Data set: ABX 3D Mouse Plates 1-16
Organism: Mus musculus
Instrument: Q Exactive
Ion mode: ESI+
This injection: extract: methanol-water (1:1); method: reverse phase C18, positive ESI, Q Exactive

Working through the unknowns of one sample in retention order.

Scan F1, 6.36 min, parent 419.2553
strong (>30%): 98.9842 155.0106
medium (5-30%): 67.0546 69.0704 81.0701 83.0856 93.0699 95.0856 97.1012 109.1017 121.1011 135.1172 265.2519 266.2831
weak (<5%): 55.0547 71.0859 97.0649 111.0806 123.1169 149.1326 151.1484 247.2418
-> Tentatively CPA(18:1(9Z)/0:0), CCCCCCCCC=CCCCCCCCC(=O)OCC1COP(=O)(O)O1 or a related isomer (C21H39O6P, [M+H]+). Likely class: Glycerophospholipids. Confidence 0.50.
Assigned peaks: 55.0547 = C4H7+; 67.0546 = C5H7+; 69.0704 = C5H9+; 81.0701 = C6H9+; 83.0856 = C6H11+; 93.0699 = C7H9+; 95.0856 = C7H11+; 97.1012 = C7H13+; 98.9842 = H4O4P+; 109.1017 = C8H13+; 121.1011 = C9H13+; 123.1169 = C9H15+; 135.1172 = C10H15+; 149.1326 = C11H17+; 155.0106 = C3H8O5P+; 247.2418 = C18H31+; 265.2519 = C18H33O+

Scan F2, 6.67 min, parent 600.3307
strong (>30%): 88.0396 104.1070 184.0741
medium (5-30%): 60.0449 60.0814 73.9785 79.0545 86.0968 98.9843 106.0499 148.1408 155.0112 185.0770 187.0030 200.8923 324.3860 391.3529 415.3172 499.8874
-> A weak lead: LPS 24:5, C30H50NO9P, [M+H]+. Confidence 0.57.
Assigned peaks: 60.0449 = C2H6NO+; 60.0814 = C3H10N+; 79.0545 = C6H7+; 86.0968 = C5H12N+; 88.0396 = C3H6NO2+; 98.9843 = H4O4P+; 104.1070 = C5H14NO+; 106.0499 = C3H8NO3+; 155.0112 = C3H8O5P+; 184.0741 = C5H15NO4P+

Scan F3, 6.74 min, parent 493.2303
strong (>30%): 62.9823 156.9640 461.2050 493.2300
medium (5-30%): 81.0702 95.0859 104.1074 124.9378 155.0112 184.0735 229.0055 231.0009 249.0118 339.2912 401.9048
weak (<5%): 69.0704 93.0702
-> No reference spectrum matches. No formula scored well. Losses from the precursor: CH4O to 461.2050. By mass alone: 104.1074 C5H14NO+, 95.0859 C7H11+, 93.0702 C7H9+, 81.0702 C6H9+, 69.0704 C5H9+.
